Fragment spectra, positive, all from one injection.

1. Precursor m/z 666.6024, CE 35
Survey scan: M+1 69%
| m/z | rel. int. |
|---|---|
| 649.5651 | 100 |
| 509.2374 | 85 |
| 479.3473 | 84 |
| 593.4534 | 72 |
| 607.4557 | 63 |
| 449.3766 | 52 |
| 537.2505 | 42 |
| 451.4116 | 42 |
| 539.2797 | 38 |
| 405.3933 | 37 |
Tentative composition C41H80NO5+. Much of the strong signal is not assigned to this ion. RT 92.9 min.

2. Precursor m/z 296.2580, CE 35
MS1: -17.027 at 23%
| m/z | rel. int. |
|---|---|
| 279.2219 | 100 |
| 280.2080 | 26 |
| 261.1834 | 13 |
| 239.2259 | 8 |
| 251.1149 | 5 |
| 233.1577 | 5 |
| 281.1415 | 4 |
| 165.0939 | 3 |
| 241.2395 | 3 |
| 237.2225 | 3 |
Tentative composition C18H34NO2+. RT 89.7 min.

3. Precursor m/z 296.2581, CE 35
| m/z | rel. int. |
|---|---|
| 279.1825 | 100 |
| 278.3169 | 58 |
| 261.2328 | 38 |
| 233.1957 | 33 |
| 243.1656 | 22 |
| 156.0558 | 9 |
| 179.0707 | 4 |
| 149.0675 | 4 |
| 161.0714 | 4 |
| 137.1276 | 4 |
Tentative composition C18H34NO2+. Much of the strong signal is not assigned to this ion. RT 91.3 min.

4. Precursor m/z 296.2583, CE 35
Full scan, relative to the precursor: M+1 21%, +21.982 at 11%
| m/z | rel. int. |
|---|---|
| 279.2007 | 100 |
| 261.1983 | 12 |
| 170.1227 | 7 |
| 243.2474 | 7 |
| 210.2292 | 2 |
Tentative composition C18H34NO2+. This scan alone may not settle the call. Much of the strong signal is not assigned to this ion. RT 90.1 min.

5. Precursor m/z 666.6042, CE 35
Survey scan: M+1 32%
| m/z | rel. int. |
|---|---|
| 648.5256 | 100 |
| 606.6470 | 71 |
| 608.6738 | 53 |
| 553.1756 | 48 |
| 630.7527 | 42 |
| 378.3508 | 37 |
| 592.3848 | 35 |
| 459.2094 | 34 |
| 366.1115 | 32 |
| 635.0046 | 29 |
Tentative composition C41H80NO5+. This scan alone may not settle the call. Much of the strong signal is not assigned to this ion. RT 94.7 min.

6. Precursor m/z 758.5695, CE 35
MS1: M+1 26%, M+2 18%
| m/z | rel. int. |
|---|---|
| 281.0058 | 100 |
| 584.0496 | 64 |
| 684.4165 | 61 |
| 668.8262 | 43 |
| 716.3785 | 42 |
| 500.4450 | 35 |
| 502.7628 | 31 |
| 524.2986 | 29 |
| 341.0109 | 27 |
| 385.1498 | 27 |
Tentative composition C42H81NO8P+. Much of the strong signal is not assigned to this ion. RT 90.5 min.

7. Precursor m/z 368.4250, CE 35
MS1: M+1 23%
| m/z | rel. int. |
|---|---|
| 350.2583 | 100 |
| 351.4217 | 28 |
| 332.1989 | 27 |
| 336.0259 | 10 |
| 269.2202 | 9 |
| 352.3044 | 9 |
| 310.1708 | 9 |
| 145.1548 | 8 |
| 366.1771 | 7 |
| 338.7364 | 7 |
Tentative composition C25H54N+. Much of the strong signal is not assigned to this ion. RT 92.3 min.

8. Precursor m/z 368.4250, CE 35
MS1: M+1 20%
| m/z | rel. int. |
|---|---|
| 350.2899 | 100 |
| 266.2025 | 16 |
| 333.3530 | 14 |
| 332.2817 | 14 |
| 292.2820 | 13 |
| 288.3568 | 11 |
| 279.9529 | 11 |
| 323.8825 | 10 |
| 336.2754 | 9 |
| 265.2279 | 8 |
Tentative composition C25H54N+. Much of the strong signal is not assigned to this ion. RT 92.2 min.

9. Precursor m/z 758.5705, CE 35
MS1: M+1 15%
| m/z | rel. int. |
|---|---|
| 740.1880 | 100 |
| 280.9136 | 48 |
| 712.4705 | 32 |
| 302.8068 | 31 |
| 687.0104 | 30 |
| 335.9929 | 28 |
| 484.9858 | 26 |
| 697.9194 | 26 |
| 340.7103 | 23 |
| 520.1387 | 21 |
Tentative composition C42H81NO8P+. This scan alone may not settle the call. Much of the strong signal is not assigned to this ion. RT 90.6 min.

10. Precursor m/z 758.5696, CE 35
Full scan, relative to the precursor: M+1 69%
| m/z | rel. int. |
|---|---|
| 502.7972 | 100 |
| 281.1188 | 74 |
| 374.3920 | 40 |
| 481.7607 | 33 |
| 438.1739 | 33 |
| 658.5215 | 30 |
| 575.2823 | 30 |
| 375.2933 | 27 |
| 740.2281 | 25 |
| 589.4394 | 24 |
Tentative composition C42H81NO8P+. This scan alone may not settle the call. Much of the strong signal is not assigned to this ion. RT 93.2 min.

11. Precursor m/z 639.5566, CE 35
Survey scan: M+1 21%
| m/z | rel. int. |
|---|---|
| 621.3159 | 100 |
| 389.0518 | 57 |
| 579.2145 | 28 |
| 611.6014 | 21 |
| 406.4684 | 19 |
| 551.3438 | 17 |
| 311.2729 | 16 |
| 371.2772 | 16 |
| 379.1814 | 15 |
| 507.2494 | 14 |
Tentative composition C39H75O6+. This scan alone may not settle the call. Much of the strong signal is not assigned to this ion. RT 93.9 min.

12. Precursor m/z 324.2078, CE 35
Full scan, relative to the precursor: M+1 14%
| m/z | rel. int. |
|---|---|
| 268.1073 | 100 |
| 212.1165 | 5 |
Tentative composition C20H26N3O+. This scan alone may not settle the call. Much of the strong signal is not assigned to this ion. RT 91.9 min.

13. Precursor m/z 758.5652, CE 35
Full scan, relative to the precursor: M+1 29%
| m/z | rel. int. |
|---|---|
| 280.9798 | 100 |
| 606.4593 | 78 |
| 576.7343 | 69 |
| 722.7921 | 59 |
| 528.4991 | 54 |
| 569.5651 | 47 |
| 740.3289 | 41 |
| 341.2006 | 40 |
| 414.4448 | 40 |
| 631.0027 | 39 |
Tentative composition C42H81NO8P+. This scan alone may not settle the call. Much of the strong signal is not assigned to this ion. RT 91.3 min.

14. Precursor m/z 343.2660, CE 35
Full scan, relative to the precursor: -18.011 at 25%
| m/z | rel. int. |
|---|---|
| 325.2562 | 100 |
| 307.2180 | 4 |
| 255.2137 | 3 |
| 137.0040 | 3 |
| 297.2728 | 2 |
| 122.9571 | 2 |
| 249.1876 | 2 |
Neutral losses: H2O to 325.2562. Ranked ion formulas (unconfirmed): C20H39O2S+ (56% of fragment height). The first would be C20H38O2S as [M+H]+. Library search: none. RT 91.1 min.

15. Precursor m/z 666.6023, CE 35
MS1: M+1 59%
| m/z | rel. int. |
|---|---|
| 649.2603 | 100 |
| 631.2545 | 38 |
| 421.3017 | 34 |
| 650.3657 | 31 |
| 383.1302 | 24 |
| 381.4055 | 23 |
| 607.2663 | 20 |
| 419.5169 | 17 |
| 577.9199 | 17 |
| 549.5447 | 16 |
Tentative composition C41H80NO5+. This scan alone may not settle the call. Much of the strong signal is not assigned to this ion. RT 94.8 min.

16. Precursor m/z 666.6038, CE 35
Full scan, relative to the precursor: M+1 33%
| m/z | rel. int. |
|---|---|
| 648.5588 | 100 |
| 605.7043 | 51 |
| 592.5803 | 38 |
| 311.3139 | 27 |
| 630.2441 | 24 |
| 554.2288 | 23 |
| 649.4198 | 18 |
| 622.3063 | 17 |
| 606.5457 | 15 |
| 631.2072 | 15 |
Tentative composition C41H80NO5+. This scan alone may not settle the call. Much of the strong signal is not assigned to this ion. RT 94.7 min.

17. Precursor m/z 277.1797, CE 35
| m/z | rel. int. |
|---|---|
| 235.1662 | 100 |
Tentative composition C17H25O3+. Much of the strong signal is not assigned to this ion. RT 91.7 min.

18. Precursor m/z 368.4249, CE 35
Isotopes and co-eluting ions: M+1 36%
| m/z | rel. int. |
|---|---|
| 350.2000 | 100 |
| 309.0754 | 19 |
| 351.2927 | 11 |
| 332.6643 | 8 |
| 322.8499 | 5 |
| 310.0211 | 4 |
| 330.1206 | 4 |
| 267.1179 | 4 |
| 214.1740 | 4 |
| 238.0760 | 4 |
Tentative composition C25H54N+. RT 91.8 min.

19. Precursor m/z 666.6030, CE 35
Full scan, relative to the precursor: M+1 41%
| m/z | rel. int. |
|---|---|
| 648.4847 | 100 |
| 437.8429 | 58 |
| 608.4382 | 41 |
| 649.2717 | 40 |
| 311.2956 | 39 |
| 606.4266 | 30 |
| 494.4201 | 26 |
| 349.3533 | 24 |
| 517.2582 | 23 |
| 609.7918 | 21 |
Tentative composition C41H80NO5+. Much of the strong signal is not assigned to this ion. RT 93.9 min.

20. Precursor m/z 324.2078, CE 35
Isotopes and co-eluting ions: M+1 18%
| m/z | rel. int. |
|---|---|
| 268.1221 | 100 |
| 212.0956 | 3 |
Tentative composition C20H26N3O+. This scan alone may not settle the call. Much of the strong signal is not assigned to this ion. RT 91.5 min.

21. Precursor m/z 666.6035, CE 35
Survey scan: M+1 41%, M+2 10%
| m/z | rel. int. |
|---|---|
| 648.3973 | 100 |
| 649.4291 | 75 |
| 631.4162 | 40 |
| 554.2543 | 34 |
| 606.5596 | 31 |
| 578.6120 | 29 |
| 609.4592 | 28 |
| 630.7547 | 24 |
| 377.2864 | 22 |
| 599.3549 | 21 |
Tentative composition C41H80NO5+. This scan alone may not settle the call. Much of the strong signal is not assigned to this ion. RT 93.4 min.

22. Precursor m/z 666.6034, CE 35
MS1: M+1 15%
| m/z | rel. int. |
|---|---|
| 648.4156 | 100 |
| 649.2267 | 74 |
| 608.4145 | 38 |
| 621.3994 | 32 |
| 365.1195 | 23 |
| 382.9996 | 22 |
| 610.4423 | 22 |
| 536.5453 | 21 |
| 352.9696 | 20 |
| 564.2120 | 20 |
Tentative composition C41H80NO5+. This scan alone may not settle the call. Much of the strong signal is not assigned to this ion. RT 93.4 min.

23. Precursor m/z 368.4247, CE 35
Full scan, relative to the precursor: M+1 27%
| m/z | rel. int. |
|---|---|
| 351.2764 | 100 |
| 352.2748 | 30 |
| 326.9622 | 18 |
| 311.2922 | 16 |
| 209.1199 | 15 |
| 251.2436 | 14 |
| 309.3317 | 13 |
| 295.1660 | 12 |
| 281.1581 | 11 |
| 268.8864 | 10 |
Tentative composition C25H54N+. Much of the strong signal is not assigned to this ion. RT 91.9 min.

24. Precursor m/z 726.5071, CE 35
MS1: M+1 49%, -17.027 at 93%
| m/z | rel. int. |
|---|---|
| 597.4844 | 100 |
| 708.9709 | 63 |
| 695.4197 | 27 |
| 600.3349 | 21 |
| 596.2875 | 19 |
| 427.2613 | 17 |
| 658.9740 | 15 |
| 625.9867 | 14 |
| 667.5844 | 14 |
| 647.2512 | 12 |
Tentative composition C40H73NO8P+. Much of the strong signal is not assigned to this ion. RT 90.9 min.

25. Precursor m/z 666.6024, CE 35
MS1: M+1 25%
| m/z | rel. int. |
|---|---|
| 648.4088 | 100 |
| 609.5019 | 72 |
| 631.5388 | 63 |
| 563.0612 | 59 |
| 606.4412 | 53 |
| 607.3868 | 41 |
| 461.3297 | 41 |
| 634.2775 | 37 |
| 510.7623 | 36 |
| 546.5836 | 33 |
Tentative composition C41H80NO5+. This scan alone may not settle the call. Much of the strong signal is not assigned to this ion. RT 93.4 min.

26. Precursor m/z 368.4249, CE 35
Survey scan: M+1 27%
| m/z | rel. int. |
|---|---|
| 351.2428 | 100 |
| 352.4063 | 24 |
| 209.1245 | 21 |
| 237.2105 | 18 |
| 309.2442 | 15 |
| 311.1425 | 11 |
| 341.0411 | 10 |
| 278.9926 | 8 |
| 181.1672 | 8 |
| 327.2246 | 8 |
Tentative composition C25H54N+. Much of the strong signal is not assigned to this ion. RT 91.9 min.

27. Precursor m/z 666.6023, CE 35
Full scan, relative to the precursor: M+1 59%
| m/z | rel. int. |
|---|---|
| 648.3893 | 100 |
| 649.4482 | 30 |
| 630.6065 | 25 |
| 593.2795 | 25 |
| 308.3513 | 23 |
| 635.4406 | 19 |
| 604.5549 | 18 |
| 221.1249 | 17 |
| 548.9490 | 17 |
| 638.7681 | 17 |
Tentative composition C41H80NO5+. This scan alone may not settle the call. Much of the strong signal is not assigned to this ion. RT 94.8 min.

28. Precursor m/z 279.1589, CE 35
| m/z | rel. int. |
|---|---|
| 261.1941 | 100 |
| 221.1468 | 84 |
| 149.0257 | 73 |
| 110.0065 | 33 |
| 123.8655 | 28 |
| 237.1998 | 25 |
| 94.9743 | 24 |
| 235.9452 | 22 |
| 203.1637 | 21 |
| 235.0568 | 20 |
Tentative composition C16H23O4+. Much of the strong signal is not assigned to this ion. RT 94.3 min.

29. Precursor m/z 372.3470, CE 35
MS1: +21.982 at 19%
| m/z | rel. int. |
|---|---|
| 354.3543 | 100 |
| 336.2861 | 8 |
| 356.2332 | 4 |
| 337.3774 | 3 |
Tentative composition C22H46NO3+. Much of the strong signal is not assigned to this ion. RT 93.6 min.

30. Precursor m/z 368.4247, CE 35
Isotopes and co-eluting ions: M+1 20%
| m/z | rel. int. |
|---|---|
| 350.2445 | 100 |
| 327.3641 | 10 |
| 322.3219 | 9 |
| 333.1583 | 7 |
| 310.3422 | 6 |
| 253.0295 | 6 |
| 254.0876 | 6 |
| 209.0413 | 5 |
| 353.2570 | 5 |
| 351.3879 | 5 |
Tentative composition C25H54N+. Much of the strong signal is not assigned to this ion. RT 91.8 min.

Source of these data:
Instrument: LTQ-FT (Thermo Fisher Scientific)
This injection: a blank or control run
Data set: LC-MS analysis of parsley
